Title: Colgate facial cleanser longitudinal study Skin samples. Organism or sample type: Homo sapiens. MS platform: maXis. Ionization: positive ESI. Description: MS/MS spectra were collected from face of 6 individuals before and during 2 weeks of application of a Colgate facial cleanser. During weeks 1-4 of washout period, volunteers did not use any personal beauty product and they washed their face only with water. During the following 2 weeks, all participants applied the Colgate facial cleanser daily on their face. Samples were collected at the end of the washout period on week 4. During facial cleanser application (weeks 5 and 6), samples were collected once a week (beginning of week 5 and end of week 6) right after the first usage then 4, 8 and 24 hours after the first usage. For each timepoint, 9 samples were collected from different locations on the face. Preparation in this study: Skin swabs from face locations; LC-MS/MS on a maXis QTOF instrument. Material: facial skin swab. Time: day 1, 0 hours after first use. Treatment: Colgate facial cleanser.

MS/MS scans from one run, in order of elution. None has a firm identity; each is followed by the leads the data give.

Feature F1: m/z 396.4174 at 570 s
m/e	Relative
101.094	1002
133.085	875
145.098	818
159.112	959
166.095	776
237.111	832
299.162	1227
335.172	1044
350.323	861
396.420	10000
Best ion formula, uncertain: C26H54NO+. A better scan would help confirm this.

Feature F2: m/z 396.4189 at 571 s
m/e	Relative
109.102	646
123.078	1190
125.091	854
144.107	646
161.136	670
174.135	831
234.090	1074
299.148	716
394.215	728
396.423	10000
Best ion formula, uncertain: C26H54NO+. A better scan would help confirm this.

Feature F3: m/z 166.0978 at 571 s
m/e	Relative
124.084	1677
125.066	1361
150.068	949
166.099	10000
Best ion formula, uncertain: C8H12N3O+. A better scan would help confirm this.

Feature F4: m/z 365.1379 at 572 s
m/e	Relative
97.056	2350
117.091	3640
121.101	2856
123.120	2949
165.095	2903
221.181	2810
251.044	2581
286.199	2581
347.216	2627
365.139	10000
Small ions: 121.101 C9H13+.

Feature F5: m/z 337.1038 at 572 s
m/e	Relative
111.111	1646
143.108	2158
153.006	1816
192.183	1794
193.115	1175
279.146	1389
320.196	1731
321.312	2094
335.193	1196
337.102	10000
Best ion formula, uncertain: C18H18NaO5+. A better scan would help confirm this. Much of the strong signal is not assigned to this ion.

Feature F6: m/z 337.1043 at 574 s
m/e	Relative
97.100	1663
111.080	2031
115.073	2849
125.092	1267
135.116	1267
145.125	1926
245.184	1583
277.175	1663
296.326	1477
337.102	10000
Best ion formula, uncertain: C18H18NaO5+. A better scan would help confirm this.

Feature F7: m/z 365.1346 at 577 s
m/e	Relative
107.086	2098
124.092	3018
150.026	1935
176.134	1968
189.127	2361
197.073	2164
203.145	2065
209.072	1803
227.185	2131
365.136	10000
The ion is C20H22NaO5+. Another ion of the same compound would help confirm this.

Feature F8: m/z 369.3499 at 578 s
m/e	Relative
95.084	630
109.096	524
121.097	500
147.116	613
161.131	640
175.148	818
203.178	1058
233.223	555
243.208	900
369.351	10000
Best ion formula, uncertain: C27H45+.

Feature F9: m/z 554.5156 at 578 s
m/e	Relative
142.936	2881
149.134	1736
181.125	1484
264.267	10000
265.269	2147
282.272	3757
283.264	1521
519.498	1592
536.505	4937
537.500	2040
Probably Cer 34:1;O3, C34H67NO4, as [M+H]+.

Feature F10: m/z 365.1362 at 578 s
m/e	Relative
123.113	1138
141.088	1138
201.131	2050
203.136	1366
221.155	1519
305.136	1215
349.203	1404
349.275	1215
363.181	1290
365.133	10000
The ion is C20H22NaO5+. Another ion of the same compound would help confirm this.

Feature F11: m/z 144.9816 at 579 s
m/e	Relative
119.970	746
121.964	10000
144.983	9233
Best ion formula, uncertain: C5H2N2NaS+. A better scan would help confirm this.

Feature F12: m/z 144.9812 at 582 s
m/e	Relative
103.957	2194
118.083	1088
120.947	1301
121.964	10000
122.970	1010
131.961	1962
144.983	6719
Likely inorganic or metal-containing ion. (p = 0.80)

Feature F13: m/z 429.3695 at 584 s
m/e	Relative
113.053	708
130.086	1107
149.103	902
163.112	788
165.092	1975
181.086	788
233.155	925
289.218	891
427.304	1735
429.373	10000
The ion is C29H49O2+. A better scan would help confirm this.

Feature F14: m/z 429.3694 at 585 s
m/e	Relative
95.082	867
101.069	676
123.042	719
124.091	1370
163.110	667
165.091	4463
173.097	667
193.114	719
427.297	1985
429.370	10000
Best ion formula, uncertain: C29H49O2+.

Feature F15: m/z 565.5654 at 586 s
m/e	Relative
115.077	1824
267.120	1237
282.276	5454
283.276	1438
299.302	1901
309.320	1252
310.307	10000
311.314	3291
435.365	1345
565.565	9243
Best ion formula, uncertain: C36H73N2O2+.

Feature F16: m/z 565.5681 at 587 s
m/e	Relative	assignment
117.087	910
120.061	885
282.277	10000	C18H36NO+
299.309	3223
309.322	1820
310.308	8457	C20H40NO+
311.304	1707	C19H39N2O+
327.336	2200	C20H43N2O+
328.340	1138
565.566	8911	precursor
Tentatively N-[2-(hexadecanoylamino)ethyl]octadecanamide, CCCCCCCCCCCCCCCCCC(=O)NCCNC(=O)CCCCCCCCCCCCCCC or a related isomer (C36H72N2O2, [M+H]+). A better scan would help confirm this. (p = 0.69).
Structure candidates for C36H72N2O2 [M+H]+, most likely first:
N-[2-(hexadecanoylamino)ethyl]octadecanamide, CCCCCCCCCCCCCCCCCC(=O)NCCNC(=O)CCCCCCCCCCCCCCC: 0.69
not listed: 0.31

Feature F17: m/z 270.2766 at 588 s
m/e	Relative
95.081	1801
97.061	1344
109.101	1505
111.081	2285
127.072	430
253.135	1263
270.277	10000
Best ion formula, uncertain: C17H36NO+. A better scan would help confirm this.

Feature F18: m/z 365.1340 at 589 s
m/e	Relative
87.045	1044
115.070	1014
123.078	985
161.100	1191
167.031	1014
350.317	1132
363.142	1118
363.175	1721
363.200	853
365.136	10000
Best ion formula, uncertain: C20H22NaO5+. Another ion of the same compound would help confirm this.

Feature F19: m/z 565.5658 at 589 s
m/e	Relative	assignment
281.294	2512	C18H37N2+
282.279	9321	C18H36NO+
283.278	1411
299.304	2786	C18H39N2O+
309.326	2776	C20H41N2+
310.309	8081	C20H40NO+
311.313	1401
323.143	1053
327.335	2710	C20H43N2O+
565.566	10000	precursor
[M+H]+ of C36H72N2O2; probably N-[2-(hexadecanoylamino)ethyl]octadecanamide, CCCCCCCCCCCCCCCCCC(=O)NCCNC(=O)CCCCCCCCCCCCCCC or a near isomer. Class: Fatty Acyls. A better scan would help confirm this. (p = 0.74).
Structure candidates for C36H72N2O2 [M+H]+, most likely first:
N-[2-(hexadecanoylamino)ethyl]octadecanamide, CCCCCCCCCCCCCCCCCC(=O)NCCNC(=O)CCCCCCCCCCCCCCC: 0.74
not listed: 0.26

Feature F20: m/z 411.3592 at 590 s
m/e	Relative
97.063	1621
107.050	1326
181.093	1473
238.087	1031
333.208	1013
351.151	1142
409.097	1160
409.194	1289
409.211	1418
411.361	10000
Best ion formula, uncertain: C29H47O+. A better scan would help confirm this.

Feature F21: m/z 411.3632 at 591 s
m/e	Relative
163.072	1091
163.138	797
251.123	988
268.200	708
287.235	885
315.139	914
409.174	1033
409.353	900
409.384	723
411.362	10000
Best ion formula, uncertain: C29H47O+. A better scan would help confirm this.

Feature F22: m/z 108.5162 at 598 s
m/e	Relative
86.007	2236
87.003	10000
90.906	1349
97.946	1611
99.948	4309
Likely inorganic or metal-containing ion. A better scan would help confirm this. (p = 0.77)

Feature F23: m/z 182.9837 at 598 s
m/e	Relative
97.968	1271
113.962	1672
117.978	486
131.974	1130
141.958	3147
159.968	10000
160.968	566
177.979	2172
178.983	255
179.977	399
Likely inorganic or metal-containing ion. (p = 0.80)

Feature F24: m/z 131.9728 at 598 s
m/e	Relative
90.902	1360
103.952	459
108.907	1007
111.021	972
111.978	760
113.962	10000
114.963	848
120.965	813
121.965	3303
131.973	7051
Likely inorganic or metal-containing ion. (p = 0.80)

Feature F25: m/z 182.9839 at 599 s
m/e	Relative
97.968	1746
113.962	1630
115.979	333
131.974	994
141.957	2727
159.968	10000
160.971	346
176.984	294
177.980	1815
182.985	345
Likely inorganic or metal-containing ion. (p = 0.80)

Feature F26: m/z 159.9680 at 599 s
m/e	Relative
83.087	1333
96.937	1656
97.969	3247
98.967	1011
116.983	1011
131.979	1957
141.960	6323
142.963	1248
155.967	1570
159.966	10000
Likely inorganic or metal-containing ion. A better scan would help confirm this. (p = 0.74)

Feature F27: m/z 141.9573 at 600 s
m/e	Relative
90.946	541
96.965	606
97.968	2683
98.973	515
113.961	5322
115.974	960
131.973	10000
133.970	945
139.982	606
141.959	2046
Likely inorganic or metal-containing ion. (p = 0.80)

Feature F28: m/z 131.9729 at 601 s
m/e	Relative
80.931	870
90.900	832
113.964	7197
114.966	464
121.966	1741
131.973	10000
Likely inorganic or metal-containing ion. (p = 0.80)

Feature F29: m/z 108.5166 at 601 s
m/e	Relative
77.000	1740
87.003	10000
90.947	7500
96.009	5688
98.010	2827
Likely inorganic or metal-containing ion. A better scan would help confirm this. (p = 0.75)

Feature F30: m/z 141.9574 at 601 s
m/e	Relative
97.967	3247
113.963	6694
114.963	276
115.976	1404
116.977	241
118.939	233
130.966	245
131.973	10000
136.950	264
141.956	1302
Likely inorganic or metal-containing ion. (p = 0.80)
